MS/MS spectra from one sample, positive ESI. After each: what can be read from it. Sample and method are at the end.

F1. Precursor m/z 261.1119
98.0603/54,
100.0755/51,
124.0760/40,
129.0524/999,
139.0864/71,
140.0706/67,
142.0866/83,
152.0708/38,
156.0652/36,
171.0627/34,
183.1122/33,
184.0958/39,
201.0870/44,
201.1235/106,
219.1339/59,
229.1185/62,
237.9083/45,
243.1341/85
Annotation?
Low-mass fragments fit 142.0866 C7H12NO2+, 140.0706 C7H10NO2+, 139.0864 C7H11N2O+, 100.0755 C5H10NO+, 98.0603 C5H8NO+. Retention 0.9 min.

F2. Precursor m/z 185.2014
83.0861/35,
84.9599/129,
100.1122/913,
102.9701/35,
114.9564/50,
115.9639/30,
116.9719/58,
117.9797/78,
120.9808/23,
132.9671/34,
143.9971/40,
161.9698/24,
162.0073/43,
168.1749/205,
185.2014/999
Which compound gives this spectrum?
C11H25N2+; most likely C11H24N2 as [M+H]+. No structure assigned. Likely class: Organonitrogen compounds. (p = 0.89). Retention 0.9 min.
Ranked candidates for C11H24N2 [M+H]+: 0.50 N'-cyclopentylhexane-1,6-diamine, NCCCCCCNC1CCCC1 | 0.50 not listed
Fragment ions: 185.2014 C11H25N2+ (precursor) | 168.1749 C11H22N+ loss of NH3 | 100.1122 C6H14N+ loss of C5H11N

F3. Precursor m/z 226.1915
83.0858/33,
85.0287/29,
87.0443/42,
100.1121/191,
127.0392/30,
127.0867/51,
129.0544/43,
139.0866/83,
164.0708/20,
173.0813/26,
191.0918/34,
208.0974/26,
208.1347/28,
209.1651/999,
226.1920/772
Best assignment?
Best ion formula, uncertain: C12H24N3O+. This ion alone may not settle the call. (p = 0.90). Retention 1.2 min.
Fragment ions: 226.1920 C12H24N3O+ (precursor) | 209.1651 C12H21N2O+ loss of NH3 | 139.0866 C7H11N2O+ loss of C5H13N | 127.0867 C6H11N2O+ loss of C6H13N | 100.1121 C6H14N+

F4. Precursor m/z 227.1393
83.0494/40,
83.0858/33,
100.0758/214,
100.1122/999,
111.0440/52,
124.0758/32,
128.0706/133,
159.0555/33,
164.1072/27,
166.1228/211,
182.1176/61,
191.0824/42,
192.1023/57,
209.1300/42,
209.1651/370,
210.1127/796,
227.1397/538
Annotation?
C11H19N2O3+; most likely C11H18N2O3 as [M+H]+. No structure assigned. (p = 0.76). Retention 1.3 min.
Fragment ions: 227.1397 C11H19N2O3+ (precursor) | 210.1127 C11H16NO3+ loss of NH3 | 192.1023 C11H14NO2+ loss of H2O + NH3 | 182.1176 C10H16NO2+ loss of CH3NO | 166.1228 C10H16NO+ loss of CH3NO2 | 128.0706 C6H10NO2+ loss of C5H9NO | 111.0440 C6H7O2+ | 100.1122 C6H14N+ | 100.0758 C5H10NO+

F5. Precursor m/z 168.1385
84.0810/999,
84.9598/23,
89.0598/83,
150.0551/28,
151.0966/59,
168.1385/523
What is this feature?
C10H18NO+; most likely C10H17NO as [M+H]+. No structure assigned. (p = 0.72). Retention 1.4 min.
Ranked candidates for C10H17NO [M+H]+: 0.05 3-methyl-N-pent-4-ynylbutanamide, C#CCCCNC(=O)CC(C)C | 0.05 N-pent-4-ynylpentanamide, C#CCCCNC(=O)CCCC | 0.90 not listed
Fragment ions: 168.1385 C10H18NO+ (precursor) | 84.0810 C5H10N+ loss of C5H8O

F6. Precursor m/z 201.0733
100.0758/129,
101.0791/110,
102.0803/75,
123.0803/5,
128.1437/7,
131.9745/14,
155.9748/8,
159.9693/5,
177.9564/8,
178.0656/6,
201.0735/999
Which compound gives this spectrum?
The ion is C7H14NaO5+. This ion alone may not settle the call. Retention 1.6 min.

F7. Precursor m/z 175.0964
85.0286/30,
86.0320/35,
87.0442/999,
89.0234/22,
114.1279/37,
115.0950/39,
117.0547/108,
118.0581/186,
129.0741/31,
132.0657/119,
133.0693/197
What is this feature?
Best ion formula, uncertain: C8H15O4+. (p = 0.69). Retention 1.8 min.
Fragment ions: 117.0547 C5H9O3+ loss of C3H6O | 87.0442 C4H7O2+ loss of C4H8O2

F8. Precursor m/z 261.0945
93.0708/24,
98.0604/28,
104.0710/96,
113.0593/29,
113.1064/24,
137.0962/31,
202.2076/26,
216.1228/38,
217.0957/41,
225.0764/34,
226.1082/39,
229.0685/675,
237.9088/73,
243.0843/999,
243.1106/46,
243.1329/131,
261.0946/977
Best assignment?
Best ion formula, uncertain: C9H18NaO7+. This ion alone may not settle the call. (p = 0.69). Retention 2.3 min.
Fragment ions: 261.0946 C9H18NaO7+ (precursor) | 243.0843 C9H16NaO6+ loss of H2O | 229.0685 C8H14NaO6+ loss of CH4O

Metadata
Source given for the study: environmental samples
MS platform: Q Exactive
Sample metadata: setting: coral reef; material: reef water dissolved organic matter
Data set: Moorea2021 Diel PearlJam Recharge
Accession: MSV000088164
